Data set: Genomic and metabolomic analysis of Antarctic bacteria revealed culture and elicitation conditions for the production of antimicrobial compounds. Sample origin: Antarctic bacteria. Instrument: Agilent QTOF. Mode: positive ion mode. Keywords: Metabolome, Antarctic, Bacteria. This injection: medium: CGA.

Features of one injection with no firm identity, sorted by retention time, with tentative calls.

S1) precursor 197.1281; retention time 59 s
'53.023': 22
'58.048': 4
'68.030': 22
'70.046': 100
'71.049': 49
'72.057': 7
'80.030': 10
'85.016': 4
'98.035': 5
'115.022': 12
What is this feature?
Tentative composition C10H17N2O2+. This scan alone may not settle the call. Much of the strong signal is not assigned to this ion.

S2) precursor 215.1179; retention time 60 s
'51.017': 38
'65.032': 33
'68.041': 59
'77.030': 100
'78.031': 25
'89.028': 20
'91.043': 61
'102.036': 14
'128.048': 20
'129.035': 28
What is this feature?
Tentative composition C13H15N2O+. This scan alone may not settle the call. Much of the strong signal is not assigned to this ion.

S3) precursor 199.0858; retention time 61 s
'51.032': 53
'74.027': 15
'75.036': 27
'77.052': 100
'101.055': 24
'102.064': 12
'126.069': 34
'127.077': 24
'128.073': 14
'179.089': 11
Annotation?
Ion formula C12H11N2O+; adduct and structure open. This scan alone may not settle the call. Much of the strong signal is not assigned to this ion.

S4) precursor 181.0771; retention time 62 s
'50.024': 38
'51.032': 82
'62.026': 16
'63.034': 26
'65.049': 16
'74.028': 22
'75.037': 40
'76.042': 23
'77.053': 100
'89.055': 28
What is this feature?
Tentative composition C12H9N2+. This scan alone may not settle the call. Much of the strong signal is not assigned to this ion.

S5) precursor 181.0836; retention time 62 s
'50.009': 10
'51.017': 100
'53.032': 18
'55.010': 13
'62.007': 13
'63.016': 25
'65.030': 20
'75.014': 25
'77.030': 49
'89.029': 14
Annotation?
Tentative composition C10H13O3+. Much of the strong signal is not assigned to this ion.

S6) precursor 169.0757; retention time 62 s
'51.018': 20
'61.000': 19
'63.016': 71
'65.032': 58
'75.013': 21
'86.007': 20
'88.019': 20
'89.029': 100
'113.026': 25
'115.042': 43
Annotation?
Ion formula C11H9N2+; adduct and structure open. This scan alone may not settle the call. Much of the strong signal is not assigned to this ion.

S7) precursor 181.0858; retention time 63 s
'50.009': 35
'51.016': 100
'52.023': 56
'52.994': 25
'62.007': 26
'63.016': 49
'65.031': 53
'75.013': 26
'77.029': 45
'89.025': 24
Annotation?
Tentative composition C10H13O3+. Much of the strong signal is not assigned to this ion.

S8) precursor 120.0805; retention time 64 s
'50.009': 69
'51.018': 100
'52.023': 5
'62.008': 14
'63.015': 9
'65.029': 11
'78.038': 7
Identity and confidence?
Tentative composition C8H10N+. Much of the strong signal is not assigned to this ion.
